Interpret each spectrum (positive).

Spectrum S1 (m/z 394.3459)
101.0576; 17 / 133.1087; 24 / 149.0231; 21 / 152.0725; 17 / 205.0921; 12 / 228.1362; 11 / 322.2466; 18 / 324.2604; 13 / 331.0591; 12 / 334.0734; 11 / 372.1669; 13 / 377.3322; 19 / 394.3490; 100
Best ion formula, uncertain: C28H44N+. This scan alone may not settle the call. Some main peaks are unassigned, so the spectrum may be mixed. It comes off at 9.0 min.

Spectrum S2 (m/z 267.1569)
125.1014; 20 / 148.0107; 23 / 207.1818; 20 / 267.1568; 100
Composition C13H24NaO4+; not identified further. This scan alone may not settle the call. It comes off at 8.7 min.

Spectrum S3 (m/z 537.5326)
87.0422; 8 / 99.0814; 11 "C6H11O+" / 117.0916; 16 "C6H13O2+" / 230.9815; 12 / 239.0901; 11 / 253.0813; 8 / 254.2492; 12 "C16H32NO+" / 279.1606; 13 / 281.2739; 14 / 281.2974; 21 "C18H37N2+" / 282.2301; 9 / 282.2789; 100 "C18H36NO+" / 283.2775; 14 "C17H35N2O+" / 284.2914; 15 / 299.3045; 33 "C18H39N2O+" / 301.0552; 12 / 315.2864; 10 / 335.1916; 11 / 340.9219; 9 / 369.7886; 12 / 371.1800; 10 / 376.2193; 9 / 376.8028; 10 / 422.9505; 10 / 499.2694; 12 / 501.3541; 8 / 535.3959; 11 / 537.5307; 68 "C34H69N2O2+ (precursor)"
Tentatively N-[2-(hexadecanoylamino)ethyl]hexadecanamide, CCCCCCCCCCCCCCCC(=O)NCCNC(=O)CCCCCCCCCCCCCCC or a related isomer (C34H68N2O2, [M+H]+). Likely class: Fatty Acyls. This scan alone may not settle the call. Estimated probability 0.59. It comes off at 8.8 min.
Candidates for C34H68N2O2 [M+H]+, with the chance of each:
- N-[2-(hexadecanoylamino)ethyl]hexadecanamide, CCCCCCCCCCCCCCCC(=O)NCCNC(=O)CCCCCCCCCCCCCCC 59%
- other 41%

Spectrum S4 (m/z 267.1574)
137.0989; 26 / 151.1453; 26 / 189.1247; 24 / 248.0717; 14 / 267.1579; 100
Best ion formula, uncertain: C15H23O4+. This scan alone may not settle the call. It comes off at 8.8 min.

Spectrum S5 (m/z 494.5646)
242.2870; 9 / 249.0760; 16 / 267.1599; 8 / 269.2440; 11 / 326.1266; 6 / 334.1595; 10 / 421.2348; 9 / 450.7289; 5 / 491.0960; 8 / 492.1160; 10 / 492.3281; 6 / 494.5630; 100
Best ion formula, uncertain: C34H72N+. This scan alone may not settle the call. It comes off at 9.1 min.

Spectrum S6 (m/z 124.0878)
83.0612; 9 "C4H7N2+ (loss of C2H3N)" / 109.0889; 3 / 124.0880; 100 "C6H10N3+ (precursor)"
Composition C6H10N3+; not identified further. Likely class: Diazines. This scan alone may not settle the call. Estimated probability 0.94. It comes off at 9.1 min.

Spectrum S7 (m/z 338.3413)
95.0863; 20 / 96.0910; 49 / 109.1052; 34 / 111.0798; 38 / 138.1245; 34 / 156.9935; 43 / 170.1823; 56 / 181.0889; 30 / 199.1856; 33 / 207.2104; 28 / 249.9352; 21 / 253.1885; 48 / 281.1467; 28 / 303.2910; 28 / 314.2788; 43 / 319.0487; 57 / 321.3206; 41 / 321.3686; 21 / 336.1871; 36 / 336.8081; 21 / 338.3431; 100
Best ion formula, uncertain: C22H44NO+. This scan alone may not settle the call. It comes off at 8.4 min.

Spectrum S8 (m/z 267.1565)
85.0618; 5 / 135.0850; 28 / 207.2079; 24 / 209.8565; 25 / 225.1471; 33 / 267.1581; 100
Best ion formula, uncertain: C15H23O4+. This scan alone may not settle the call. It comes off at 8.7 min.

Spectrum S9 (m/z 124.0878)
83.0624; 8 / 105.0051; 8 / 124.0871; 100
Composition C6H10N3+; not identified further. This scan alone may not settle the call. It comes off at 8.6 min.

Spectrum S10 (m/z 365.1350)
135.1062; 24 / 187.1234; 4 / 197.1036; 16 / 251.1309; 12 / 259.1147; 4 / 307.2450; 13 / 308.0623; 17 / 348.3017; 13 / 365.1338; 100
Best ion formula, uncertain: C20H22NaO5+. This ion alone may not settle the call. It comes off at 9.6 min.

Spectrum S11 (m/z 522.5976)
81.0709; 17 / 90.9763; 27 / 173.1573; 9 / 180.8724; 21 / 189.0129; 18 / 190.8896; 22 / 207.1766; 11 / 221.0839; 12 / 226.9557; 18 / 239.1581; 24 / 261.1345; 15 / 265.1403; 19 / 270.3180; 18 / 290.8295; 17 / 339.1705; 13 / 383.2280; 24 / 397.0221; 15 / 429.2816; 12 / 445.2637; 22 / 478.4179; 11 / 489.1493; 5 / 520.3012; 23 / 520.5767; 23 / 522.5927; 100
Best ion formula, uncertain: C36H76N+. This scan alone may not settle the call. Some main peaks are unassigned, so the spectrum may be mixed. It comes off at 9.8 min.

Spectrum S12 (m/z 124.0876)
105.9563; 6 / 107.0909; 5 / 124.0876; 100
Best ion formula, uncertain: C6H10N3+. This scan alone may not settle the call. It comes off at 9.0 min.

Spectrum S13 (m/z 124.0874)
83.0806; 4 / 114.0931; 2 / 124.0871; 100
Best ion formula, uncertain: C6H10N3+. This scan alone may not settle the call. It comes off at 9.1 min.

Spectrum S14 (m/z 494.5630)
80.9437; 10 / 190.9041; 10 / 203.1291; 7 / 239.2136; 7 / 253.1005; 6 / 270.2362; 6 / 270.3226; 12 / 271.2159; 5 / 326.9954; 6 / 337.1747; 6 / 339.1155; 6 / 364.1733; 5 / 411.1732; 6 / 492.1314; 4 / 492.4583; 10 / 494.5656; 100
Best ion formula, uncertain: C34H72N+. This scan alone may not settle the call. It comes off at 9.1 min.

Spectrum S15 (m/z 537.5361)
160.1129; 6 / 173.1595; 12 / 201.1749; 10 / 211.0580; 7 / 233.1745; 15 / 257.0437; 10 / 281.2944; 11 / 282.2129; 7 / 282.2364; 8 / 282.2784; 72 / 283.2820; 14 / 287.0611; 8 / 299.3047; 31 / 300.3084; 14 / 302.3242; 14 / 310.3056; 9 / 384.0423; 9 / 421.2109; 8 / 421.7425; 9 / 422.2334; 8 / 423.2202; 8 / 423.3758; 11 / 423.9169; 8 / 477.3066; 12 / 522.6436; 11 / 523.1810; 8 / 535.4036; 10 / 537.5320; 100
Best ion formula, uncertain: C34H69N2O2+. It comes off at 8.9 min.

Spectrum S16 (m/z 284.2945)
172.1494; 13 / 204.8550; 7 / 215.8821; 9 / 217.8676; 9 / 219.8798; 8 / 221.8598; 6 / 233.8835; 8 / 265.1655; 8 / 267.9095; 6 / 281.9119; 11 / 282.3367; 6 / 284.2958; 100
Best ion formula, uncertain: C18H38NO+. It comes off at 8.4 min.

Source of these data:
Mass spectrometer: maXis
Run type: blank
Method: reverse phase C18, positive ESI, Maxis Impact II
Project: Lululemon clothes study
Keywords: clothes, beauty
Repository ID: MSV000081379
